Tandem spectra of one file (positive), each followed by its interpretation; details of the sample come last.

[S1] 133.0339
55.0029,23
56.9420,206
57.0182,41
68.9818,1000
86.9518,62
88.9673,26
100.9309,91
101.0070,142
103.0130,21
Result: Reads as magnesium adduct ion (MgC3H9O4+). (p = 0.74). RT 6.0 min.

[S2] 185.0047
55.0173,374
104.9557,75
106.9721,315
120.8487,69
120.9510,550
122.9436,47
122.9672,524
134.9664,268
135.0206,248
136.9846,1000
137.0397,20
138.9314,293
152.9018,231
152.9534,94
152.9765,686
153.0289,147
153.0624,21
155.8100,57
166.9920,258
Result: Reads as inorganic or metal-containing ion. (p = 0.80). RT 6.0 min.

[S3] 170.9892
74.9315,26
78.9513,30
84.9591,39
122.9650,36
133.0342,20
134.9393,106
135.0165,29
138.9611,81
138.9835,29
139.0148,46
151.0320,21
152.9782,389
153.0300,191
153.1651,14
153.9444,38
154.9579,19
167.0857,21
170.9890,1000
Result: Reads as calcium adduct ion (CaC4H7N2OS+). (p = 0.69). RT 6.0 min.

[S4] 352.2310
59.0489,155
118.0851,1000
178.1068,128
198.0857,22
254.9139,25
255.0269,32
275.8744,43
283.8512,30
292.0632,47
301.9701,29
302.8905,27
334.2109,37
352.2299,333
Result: Candidate ion formulas, none certain: C16H34NO7+ (45% of fragment height). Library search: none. RT 6.2 min.

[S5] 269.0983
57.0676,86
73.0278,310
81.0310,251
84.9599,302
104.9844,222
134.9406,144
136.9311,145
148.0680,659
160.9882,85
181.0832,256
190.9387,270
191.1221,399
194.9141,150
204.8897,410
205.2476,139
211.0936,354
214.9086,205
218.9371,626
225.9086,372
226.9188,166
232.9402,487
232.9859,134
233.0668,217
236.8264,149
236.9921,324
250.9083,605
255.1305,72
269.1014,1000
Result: Formula: undetermined. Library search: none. RT 6.2 min.

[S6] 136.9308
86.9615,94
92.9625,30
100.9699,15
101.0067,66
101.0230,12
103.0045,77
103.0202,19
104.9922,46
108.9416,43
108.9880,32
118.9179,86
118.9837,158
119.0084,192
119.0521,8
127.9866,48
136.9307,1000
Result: Reads as inorganic or metal-containing ion. A better scan would help confirm this. (p = 0.78). RT 6.3 min.

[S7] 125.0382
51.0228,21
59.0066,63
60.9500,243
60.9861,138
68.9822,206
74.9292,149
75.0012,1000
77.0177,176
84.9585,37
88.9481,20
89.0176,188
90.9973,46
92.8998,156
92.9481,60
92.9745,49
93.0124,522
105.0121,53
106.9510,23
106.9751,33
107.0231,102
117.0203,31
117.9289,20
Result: Reads as aluminium adduct ion (AlC2H10O4+). (p = 0.68). RT 6.3 min.

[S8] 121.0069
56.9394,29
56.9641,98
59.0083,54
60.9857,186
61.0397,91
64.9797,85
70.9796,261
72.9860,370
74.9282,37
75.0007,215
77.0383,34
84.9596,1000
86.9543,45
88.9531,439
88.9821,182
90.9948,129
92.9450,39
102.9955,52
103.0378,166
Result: Reads as inorganic or metal-containing ion. (p = 0.80). RT 6.4 min.

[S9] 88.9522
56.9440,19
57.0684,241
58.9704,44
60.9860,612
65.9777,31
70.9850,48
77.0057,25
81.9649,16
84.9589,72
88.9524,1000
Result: Reads as inorganic or metal-containing ion. (p = 0.80). RT 6.4 min.

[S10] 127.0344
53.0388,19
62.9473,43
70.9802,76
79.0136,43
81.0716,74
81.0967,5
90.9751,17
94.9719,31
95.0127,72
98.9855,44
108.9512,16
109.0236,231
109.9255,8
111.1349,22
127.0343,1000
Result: Reads as magnesium adduct ion (MgC3H7N2O2+). A better scan would help confirm this. (p = 0.61). RT 6.4 min.

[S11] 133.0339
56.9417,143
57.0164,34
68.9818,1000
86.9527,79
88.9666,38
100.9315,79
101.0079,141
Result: Reads as magnesium adduct ion (MgC3H9O4+). (p = 0.74). RT 6.5 min.

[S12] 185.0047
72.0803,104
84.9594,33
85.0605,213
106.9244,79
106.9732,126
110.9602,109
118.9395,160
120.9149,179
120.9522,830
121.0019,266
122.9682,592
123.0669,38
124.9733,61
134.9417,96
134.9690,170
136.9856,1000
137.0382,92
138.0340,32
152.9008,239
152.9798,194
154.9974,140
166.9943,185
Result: Reads as inorganic or metal-containing ion. (p = 0.80). RT 6.5 min.

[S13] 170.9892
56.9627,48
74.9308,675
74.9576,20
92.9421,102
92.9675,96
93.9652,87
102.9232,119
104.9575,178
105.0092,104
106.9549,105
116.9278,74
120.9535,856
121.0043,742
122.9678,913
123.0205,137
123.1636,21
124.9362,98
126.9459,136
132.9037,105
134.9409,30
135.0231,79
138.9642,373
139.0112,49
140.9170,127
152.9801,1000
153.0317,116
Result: Reads as inorganic or metal-containing ion. (p = 0.80). RT 6.5 min.

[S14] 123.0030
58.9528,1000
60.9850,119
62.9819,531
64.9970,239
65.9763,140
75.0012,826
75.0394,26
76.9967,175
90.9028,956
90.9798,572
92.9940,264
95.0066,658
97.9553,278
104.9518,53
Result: Neutral losses: CH2O2 to 76.9967, C2H4O2 to 62.9819. Formula: undetermined. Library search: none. RT 6.6 min.

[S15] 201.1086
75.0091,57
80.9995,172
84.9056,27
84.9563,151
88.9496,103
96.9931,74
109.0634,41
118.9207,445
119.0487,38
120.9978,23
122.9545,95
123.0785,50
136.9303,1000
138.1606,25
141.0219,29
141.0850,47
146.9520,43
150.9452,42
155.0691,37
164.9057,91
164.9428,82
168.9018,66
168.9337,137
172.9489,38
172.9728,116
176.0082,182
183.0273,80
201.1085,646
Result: Reads as inorganic or metal-containing ion. A better scan would help confirm this. (p = 0.78). RT 6.6 min.

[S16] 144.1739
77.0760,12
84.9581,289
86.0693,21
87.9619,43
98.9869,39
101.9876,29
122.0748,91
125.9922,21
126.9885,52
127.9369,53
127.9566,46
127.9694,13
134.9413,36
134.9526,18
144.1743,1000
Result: Tentative composition C9H22N+. RT 6.6 min.

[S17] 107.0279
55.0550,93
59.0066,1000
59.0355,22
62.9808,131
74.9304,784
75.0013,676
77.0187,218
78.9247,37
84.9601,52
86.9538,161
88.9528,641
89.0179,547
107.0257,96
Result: Neutral losses: H2O to 89.0179, CH4O to 75.0013. Formula: undetermined. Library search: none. RT 6.7 min.

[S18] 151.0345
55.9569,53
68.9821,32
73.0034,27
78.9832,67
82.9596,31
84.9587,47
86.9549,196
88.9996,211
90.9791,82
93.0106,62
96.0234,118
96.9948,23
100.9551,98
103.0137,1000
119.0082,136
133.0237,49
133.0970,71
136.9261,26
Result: Neutral losses: CH4O to 119.0082. Candidate ion formulas, none certain: C3H7N2O5+ (32% of fragment height). If right, neutral C3H6N2O5, [M+H]+. Under C3H7N2O5+: fragments: 133.0237 C3H5N2O4+, 119.0082 C2H3N2O4+, 103.0137 C2H3N2O3+. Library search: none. RT 6.7 min.

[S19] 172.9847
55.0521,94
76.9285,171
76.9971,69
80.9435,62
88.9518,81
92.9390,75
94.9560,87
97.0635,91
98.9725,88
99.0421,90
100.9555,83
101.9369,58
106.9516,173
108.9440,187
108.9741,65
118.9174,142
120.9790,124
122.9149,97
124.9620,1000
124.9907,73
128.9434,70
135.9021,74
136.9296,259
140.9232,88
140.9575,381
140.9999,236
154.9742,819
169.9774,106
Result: Reads as inorganic or metal-containing ion. (p = 0.65). RT 6.8 min.

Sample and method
Species: Mus musculus
MS platform: 6545 Q-TOF LC/MS
Latitude and longitude as deposited: 40.00 N, 83.02 W
Health: ARDS model
Extract: chloroform-methanol-water (1:3:1)
Material: bronchoalveolar lavage fluid
Treatment: sham (no EV treatment)
Dataset: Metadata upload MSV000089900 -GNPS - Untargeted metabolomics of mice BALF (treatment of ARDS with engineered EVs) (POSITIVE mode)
